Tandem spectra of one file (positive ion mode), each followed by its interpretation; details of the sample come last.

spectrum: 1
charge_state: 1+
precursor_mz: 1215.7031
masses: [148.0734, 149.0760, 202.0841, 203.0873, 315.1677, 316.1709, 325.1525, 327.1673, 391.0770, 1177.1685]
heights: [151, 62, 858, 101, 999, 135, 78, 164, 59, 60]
Tentative composition C66H96N8NaO12+. Class: Tetrapyrroles and derivatives. It comes off at 4.5 min.
Possible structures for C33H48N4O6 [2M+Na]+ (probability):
  0.30 Stercobilinogen, CCC1C(=O)NC(Cc2[nH]c(Cc3[nH]c(CC4NC(=O)C(C)C4CC)c(C)c3CCC(=O)O)c(CCC(=O)O)c2C)C1C
  0.70 not listed
Peak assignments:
  148.0734 C7H11NNaO+

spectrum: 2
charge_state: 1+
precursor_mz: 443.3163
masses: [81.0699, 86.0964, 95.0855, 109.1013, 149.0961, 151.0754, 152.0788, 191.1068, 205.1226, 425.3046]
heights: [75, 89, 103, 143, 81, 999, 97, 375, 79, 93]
Tentatively COc1cc(C)c2c(c1)CCC(C)(CCC=C(C)CCC=C(C)CCCC(C)C(=O)O)O2 or a related isomer (C28H42O4, [M+H]+). Class: Prenol lipids. It comes off at 4.5 min.
Possible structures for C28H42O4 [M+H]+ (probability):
  0.14 CC(=CCCC1(C)CCc2c(C)c(O)cc(C)c2O1)CCC=C(C)CCCC(C)C(=O)O
  0.10 CC(=CCCC1(C)CCc2cc(O)c(C)c(C)c2O1)CCC=C(C)CCCC(C)C(=O)O (in silico)
  0.08 COC(=O)C(C)CCCC(C)=CCCC(C)=CCCC1(C)CCc2cc(O)cc(C)c2O1
  0.07 COc1cc(C)c2c(c1)CCC(C)(CCC=C(C)CCC=C(C)CCCC(C)C(=O)O)O2
  0.61 not listed
Peak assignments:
  81.0699 C6H9+
  95.0855 C7H11+
  109.1013 C8H13+
  149.0961 C10H13O+
  151.0754 C9H11O2+
  191.1068 C12H15O2+
  205.1226 C13H17O2+
  425.3046 C28H41O3+

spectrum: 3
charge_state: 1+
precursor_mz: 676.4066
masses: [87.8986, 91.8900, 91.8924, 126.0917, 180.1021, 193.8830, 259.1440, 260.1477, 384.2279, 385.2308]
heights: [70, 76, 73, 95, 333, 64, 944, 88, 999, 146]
Fragments with one fitting formula: 126.0917 C7H12NO+. It comes off at 4.6 min.

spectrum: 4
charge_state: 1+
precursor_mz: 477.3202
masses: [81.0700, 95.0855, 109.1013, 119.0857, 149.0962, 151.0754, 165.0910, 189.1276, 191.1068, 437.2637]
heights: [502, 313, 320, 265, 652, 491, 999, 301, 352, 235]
Tentative composition C28H45O6+. This ion alone may not settle the call. It comes off at 4.6 min.
Peak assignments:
  81.0700 C6H9+
  95.0855 C7H11+
  109.1013 C8H13+
  119.0857 C9H11+
  149.0962 C10H13O+
  151.0754 C9H11O2+
  165.0910 C10H13O2+
  189.1276 C13H17O+
  191.1068 C12H15O2+

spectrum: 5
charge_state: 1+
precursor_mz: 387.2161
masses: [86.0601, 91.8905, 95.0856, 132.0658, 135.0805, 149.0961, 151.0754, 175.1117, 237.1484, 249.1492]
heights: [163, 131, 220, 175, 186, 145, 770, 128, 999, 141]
Tentative composition C23H31O5+. It comes off at 4.7 min.
Possible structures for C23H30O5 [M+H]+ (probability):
  0.14 Alpha-Nimolactone, CC(=O)OC1CC2C(C)(C)C(=O)C=CC2(C)C2CCC3(C)OC(=O)C=C3C12C
  0.86 not listed
Peak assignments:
  95.0856 C7H11+
  135.0805 C9H11O+
  149.0961 C10H13O+
  151.0754 C9H11O2+
  175.1117 C12H15O+
  237.1484 C14H21O3+
  249.1492 C15H21O3+

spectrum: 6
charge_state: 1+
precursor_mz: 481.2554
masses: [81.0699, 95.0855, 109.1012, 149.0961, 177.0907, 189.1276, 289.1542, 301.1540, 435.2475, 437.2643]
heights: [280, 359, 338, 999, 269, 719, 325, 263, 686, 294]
Fragments with one fitting formula: 149.0961 C10H13O+, 109.1012 C8H13+, 95.0855 C7H11+, 81.0699 C6H9+. It comes off at 4.7 min.

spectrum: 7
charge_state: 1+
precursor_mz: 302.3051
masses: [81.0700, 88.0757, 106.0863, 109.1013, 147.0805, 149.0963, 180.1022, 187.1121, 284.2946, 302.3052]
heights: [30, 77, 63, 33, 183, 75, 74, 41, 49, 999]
Ion formula C18H40NO2+; adduct and structure open. It comes off at 4.7 min.

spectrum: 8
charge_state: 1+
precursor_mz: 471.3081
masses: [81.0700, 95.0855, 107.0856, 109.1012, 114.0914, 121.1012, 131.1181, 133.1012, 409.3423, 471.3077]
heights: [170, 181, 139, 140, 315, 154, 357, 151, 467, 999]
Ion formula C27H44NaO5+; adduct and structure open. Class: Steroids and steroid derivatives. This ion alone may not settle the call. It comes off at 4.7 min.
Peak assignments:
  81.0700 C6H9+
  95.0855 C7H11+
  107.0856 C8H11+
  109.1012 C8H13+
  121.1012 C9H13+
  133.1012 C10H13+
  471.3077 C27H44NaO5+ precursor

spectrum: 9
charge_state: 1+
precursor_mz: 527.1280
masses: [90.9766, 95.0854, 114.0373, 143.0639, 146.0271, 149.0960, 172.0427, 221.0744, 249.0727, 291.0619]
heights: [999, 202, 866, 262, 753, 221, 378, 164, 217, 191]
Fragments with one fitting formula: 149.0960 C10H13O+, 95.0854 C7H11+. It comes off at 4.8 min.

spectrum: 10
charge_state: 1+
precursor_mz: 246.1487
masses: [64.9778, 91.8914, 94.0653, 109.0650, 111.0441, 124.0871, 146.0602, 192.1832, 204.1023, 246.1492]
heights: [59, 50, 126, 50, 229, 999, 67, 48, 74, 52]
Fragments with one fitting formula: 124.0871 C6H10N3+, 111.0441 C6H7O2+, 109.0650 C7H9O+, 94.0653 C6H8N+. It comes off at 4.8 min.

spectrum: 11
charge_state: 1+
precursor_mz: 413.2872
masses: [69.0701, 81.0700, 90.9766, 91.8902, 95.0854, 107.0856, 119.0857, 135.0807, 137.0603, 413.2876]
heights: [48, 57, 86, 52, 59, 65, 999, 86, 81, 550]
Fragments with one fitting formula: 137.0603 C8H9O2+, 135.0807 C9H11O+, 119.0857 C9H11+, 107.0856 C8H11+, 95.0854 C7H11+, 81.0700 C6H9+. Candidate ion formulas, none certain: C21H42NaO6+ 0.10. It comes off at 4.8 min.

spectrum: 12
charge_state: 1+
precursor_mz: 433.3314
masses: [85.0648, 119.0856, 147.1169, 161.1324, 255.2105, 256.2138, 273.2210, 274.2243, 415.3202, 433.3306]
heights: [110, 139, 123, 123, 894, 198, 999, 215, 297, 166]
Tentatively Barbourgenin, CC1C2C(CC3C4CCC5CC(O)CCC5(C)C4CCC32C)OC12CCC(CO)CO2 or a related isomer (C27H44O4, [M+H]+). It comes off at 4.9 min.
Peak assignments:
  85.0648 C5H9O+
  119.0856 C9H11+
  147.1169 C11H15+
  161.1324 C12H17+
  255.2105 C19H27+
  273.2210 C19H29O+
  415.3202 C27H43O3+
  433.3306 C27H45O4+ precursor

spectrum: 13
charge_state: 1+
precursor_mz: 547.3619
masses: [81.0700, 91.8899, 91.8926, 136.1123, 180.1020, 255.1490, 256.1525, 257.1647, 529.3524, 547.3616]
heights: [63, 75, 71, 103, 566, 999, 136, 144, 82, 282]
Fragments with one fitting formula: 136.1123 C9H14N+, 81.0700 C6H9+. It comes off at 5.0 min.

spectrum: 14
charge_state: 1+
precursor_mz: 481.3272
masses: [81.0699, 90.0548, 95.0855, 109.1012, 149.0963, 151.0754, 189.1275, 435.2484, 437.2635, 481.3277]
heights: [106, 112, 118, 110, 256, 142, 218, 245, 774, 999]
Tentative composition C29H46NaO4+. This ion alone may not settle the call. It comes off at 5.0 min.
Peak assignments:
  81.0699 C6H9+
  95.0855 C7H11+
  109.1012 C8H13+
  149.0963 C10H13O+
  151.0754 C9H11O2+
  189.1275 C13H17O+
  481.3277 C29H46NaO4+ precursor

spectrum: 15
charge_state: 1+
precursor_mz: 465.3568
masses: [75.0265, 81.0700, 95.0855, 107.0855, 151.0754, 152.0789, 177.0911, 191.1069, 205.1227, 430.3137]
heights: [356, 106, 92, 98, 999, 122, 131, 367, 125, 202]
Tentative composition C28H49O5+. It comes off at 5.1 min.
Peak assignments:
  81.0700 C6H9+
  95.0855 C7H11+
  107.0855 C8H11+
  151.0754 C9H11O2+
  177.0911 C11H13O2+
  191.1069 C12H15O2+
  205.1227 C13H17O2+

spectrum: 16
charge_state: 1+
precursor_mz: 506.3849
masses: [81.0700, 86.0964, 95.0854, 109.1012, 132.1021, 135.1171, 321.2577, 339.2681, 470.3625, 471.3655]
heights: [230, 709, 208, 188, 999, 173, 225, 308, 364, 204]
Tentatively leucinodeoxycholic acid, CC(C)CC(NC(=O)CCC(C)C1CCC2C3CCC4CC(O)CCC4(C)C3CC(O)C12C)C(=O)O or a related isomer (C30H51NO5, [M+H]+). Class: Steroids and steroid derivatives. It comes off at 5.1 min.
Possible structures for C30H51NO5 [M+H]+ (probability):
  0.69 leucinodeoxycholic acid, CC(C)CC(NC(=O)CCC(C)C1CCC2C3CCC4CC(O)CCC4(C)C3CC(O)C12C)C(=O)O
  0.03 Ile-DCA, CCC(C)C(NC(=O)CCC(C)C1CCC2C3CCC4CC(O)CCC4(C)C3CC(O)C12C)C(=O)O
  0.28 not listed
Peak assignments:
  81.0700 C6H9+
  86.0964 C5H12N+
  95.0854 C7H11+
  109.1012 C8H13+
  132.1021 C6H14NO2+
  135.1171 C10H15+
  470.3625 C30H48NO3+

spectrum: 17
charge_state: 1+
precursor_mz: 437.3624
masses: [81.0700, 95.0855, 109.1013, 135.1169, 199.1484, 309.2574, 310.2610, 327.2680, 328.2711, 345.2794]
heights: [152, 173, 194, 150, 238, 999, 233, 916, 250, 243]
Ion C27H49O4+, likely [M+H]+ of C27H48O4; structure open. Much of the strong signal is not assigned to this ion. It comes off at 5.1 min.

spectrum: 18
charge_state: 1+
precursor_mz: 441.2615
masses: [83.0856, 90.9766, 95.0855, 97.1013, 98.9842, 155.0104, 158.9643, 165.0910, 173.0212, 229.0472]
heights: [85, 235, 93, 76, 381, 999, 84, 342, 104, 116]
A weak lead: LPG O-14:1, C20H41O8P, [M+H]+. It comes off at 5.2 min.
Peak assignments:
  83.0856 C6H11+
  95.0855 C7H11+
  97.1013 C7H13+
  98.9842 H4O4P+
  155.0104 C3H8O5P+
  165.0910 C10H13O2+
  173.0212 C3H10O6P+
  229.0472 C6H14O7P+

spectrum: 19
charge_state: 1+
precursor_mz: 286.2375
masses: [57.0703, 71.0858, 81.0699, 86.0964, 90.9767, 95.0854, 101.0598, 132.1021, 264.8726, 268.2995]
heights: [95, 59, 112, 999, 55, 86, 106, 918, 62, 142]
Tentatively 2-(decanoylamino)hexanoic acid, CCCCCCCCCC(=O)NC(CCCC)C(=O)O or a related isomer (C16H31NO3, [M+H]+). Class: Carboxylic acids and derivatives. It comes off at 5.2 min.
Possible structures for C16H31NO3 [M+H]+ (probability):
  0.30 Leu-C10:0, CCCCCCCCCC(=O)NC(CC(C)C)C(=O)O
  0.04 2-(decanoylamino)hexanoic acid, CCCCCCCCCC(=O)NC(CCCC)C(=O)O
  0.03 2-(decanoylamino)-3-methylpentanoic acid, CCCCCCCCCC(=O)NC(C(=O)O)C(C)CC (in silico)
  0.63 not listed
Peak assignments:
  57.0703 C4H9+
  71.0858 C5H11+
  81.0699 C6H9+
  86.0964 C5H12N+
  95.0854 C7H11+
  101.0598 C5H9O2+
  132.1021 C6H14NO2+

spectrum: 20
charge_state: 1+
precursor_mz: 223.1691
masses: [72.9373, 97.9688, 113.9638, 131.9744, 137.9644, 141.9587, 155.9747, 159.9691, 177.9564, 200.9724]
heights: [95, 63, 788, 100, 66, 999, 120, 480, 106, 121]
Ion C14H23O2+, likely [M+H]+ of C14H22O2; structure open. Much of the strong signal is not assigned to this ion. It comes off at 5.3 min.

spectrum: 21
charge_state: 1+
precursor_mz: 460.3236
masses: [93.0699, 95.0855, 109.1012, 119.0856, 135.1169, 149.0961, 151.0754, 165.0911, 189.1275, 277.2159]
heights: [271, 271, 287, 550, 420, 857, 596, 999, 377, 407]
Fragments with one fitting formula: 149.0961 C10H13O+, 135.1169 C10H15+, 119.0856 C9H11+, 109.1012 C8H13+, 95.0855 C7H11+, 93.0699 C7H9+. Candidate ion formulas, none certain: C28H46NO2S+ 0.11. It comes off at 5.4 min.

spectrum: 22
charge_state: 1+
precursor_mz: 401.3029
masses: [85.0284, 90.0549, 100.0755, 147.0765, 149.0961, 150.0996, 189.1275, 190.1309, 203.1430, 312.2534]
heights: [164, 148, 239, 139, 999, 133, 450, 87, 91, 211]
Fragments with one fitting formula: 149.0961 C10H13O+, 147.0765 C5H11N2O3+, 100.0755 C5H10NO+, 90.0549 C3H8NO2+, 85.0284 C4H5O2+. It comes off at 5.4 min.

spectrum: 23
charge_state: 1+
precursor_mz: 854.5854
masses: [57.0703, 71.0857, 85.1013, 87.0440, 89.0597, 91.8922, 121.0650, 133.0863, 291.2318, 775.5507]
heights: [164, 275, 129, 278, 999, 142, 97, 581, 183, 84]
Tentatively CCCCCCCCCc1ccc(OCCOCCOCCOCCOCCOCCOCCOCCOCCOCCOCCOCCOCCOCCO)cc1 or a related isomer (C43H80O15, [M+NH4]+). It comes off at 5.7 min.
Possible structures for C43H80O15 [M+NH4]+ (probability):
  0.33 CCCCCCCCCc1ccc(OCCOCCOCCOCCOCCOCCOCCOCCOCCOCCOCCOCCOCCOCCO)cc1
  0.06 CCC(C)CCC(CC)c1ccc(OCCOCCOCCOCCOCCOCCOCCOCCOCCOCCOCCOCCOCCOCCO)cc1
  0.04 CCCCCCC(C)(C)c1ccc(OCCOCCOCCOCCOCCOCCOCCOCCOCCOCCOCCOCCOCCOCCO)cc1
  0.57 not listed
Peak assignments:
  57.0703 C4H9+
  71.0857 C5H11+
  85.1013 C6H13+
  87.0440 C4H7O2+
  89.0597 C4H9O2+
  121.0650 C8H9O+
  133.0863 C6H13O3+
  291.2318 C19H31O2+

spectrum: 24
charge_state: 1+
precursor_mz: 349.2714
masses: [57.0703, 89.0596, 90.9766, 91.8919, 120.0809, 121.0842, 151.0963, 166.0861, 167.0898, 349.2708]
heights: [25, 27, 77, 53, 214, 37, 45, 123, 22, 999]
Fragments with one fitting formula: 120.0809 C8H10N+, 89.0596 C4H9O2+, 57.0703 C4H9+. It comes off at 5.8 min.

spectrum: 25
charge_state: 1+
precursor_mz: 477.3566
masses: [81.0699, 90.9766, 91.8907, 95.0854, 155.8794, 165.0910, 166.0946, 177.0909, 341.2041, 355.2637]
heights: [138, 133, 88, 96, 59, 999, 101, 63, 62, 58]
Ion C29H49O5+, likely [M+H]+ of C29H48O5; structure open. It comes off at 5.9 min.
Peak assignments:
  81.0699 C6H9+
  95.0854 C7H11+
  165.0910 C10H13O2+
  177.0909 C11H13O2+

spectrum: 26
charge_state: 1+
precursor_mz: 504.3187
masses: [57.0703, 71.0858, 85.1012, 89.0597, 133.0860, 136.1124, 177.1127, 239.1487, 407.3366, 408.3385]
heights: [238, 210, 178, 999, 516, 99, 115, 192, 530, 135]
Likely C12-alkyl-5-ethoxy-sulfate, CCCCCCCCCCCCOCCOCCOCCOCCOCCOS(=O)(=O)O or a close isomer (C22H46O9S, [M+NH4]+). Class: Organic sulfuric acids and derivatives. It comes off at 5.9 min.
Possible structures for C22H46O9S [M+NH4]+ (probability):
  0.70 C12-alkyl-5-ethoxy-sulfate, CCCCCCCCCCCCOCCOCCOCCOCCOCCOS(=O)(=O)O
  0.30 not listed
Peak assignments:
  57.0703 C4H9+
  71.0858 C5H11+
  85.1012 C6H13+
  89.0597 C4H9O2+
  133.0860 C6H13O3+
  177.1127 C8H17O4+
  239.1487 C10H23O6+
  407.3366 C22H47O6+

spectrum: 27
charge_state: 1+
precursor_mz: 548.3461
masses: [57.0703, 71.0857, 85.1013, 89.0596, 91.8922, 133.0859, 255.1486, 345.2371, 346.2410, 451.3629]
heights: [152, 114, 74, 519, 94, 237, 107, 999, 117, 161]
Ion formula C24H54NO10S+; adduct and structure open. This scan alone may not settle the call. It comes off at 5.9 min.

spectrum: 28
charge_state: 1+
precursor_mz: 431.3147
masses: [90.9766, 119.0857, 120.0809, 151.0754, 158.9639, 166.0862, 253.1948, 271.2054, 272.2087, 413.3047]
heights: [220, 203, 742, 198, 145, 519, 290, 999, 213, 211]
Neutral losses: H2O to 413.3047. Fragments with one fitting formula: 120.0809 C8H10N+, 119.0857 C9H11+. It comes off at 6.0 min.

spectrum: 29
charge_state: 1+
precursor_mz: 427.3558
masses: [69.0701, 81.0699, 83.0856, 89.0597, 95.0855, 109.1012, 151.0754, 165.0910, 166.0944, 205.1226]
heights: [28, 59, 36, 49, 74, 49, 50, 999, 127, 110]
Ion C29H47O2+, likely [M+H]+ of C29H46O2; structure open. Class: Prenol lipids. It comes off at 6.0 min.
Possible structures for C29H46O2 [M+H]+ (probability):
  0.30 CC(C)=CCCC(C)=CCCC(C)CCCC1(C)CCc2c(C)c(O)c(C)c(C)c2O1
  0.05 CC(C)=CCCC(C)=CCCC(C)=CCCC(C)CCc1c(C)c(O)c(C)c(C)c1O
  0.65 not listed
Peak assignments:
  81.0699 C6H9+
  95.0855 C7H11+
  109.1012 C8H13+
  151.0754 C9H11O2+
  165.0910 C10H13O2+
  205.1226 C13H17O2+

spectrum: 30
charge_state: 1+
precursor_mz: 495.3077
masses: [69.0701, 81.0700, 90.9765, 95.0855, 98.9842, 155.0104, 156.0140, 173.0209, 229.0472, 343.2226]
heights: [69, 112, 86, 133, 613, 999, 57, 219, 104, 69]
Ion C24H48O8P+, likely [M+H]+ of C24H47O8P; structure open. Class: Glycerophospholipids. It comes off at 6.1 min.
Peak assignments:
  69.0701 C5H9+
  81.0700 C6H9+
  95.0855 C7H11+
  98.9842 H4O4P+
  155.0104 C3H8O5P+
  173.0209 C3H10O6P+
  229.0472 C6H14O7P+

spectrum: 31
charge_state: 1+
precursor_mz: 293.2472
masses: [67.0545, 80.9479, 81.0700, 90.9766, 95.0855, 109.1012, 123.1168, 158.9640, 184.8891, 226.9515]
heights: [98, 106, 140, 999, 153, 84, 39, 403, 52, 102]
Ion formula C19H33O2+; adduct and structure open. Much of the strong signal is not assigned to this ion. It comes off at 6.2 min.

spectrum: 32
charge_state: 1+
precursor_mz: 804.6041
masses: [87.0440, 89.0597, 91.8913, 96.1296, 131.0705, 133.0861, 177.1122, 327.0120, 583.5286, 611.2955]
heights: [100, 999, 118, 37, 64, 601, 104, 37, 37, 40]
Ion C40H86NO14+, likely [M+NH4]+ of C40H82O14; structure open. Class: Organooxygen compounds. This scan alone may not settle the call. It comes off at 6.4 min.
Possible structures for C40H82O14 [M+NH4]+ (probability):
  0.42 CCCCCCCCCCCCCCOCCOCCOCCOCCOCCOCCOCCOCCOCCOCCOCCOCCOCCO
  0.58 not listed
Peak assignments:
  87.0440 C4H7O2+
  89.0597 C4H9O2+
  131.0705 C6H11O3+
  133.0861 C6H13O3+
  177.1122 C8H17O4+

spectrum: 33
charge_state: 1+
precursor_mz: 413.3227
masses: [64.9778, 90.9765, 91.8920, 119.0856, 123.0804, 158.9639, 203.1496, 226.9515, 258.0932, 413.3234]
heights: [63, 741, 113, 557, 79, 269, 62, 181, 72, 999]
Ion formula C22H46NaO5+; adduct and structure open. This ion alone may not settle the call. It comes off at 6.6 min.

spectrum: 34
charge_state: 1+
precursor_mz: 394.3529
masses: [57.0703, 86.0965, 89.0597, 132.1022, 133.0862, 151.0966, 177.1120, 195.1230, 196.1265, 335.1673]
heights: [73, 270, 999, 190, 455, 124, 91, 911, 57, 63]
Tentative composition C21H48NO5+. It comes off at 6.7 min.
Peak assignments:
  57.0703 C4H9+
  151.0966 C6H15O4+
  195.1230 C8H19O5+

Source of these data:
Organism: Homo sapiens
MS platform: Q Exactive
Study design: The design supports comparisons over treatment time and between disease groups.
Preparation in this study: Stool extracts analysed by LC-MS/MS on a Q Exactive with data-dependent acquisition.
Material: feces
Clinical group: Crohn's disease
Time: week 4
Data set: Untargeted Metabolomics Samples UCSD
Accession: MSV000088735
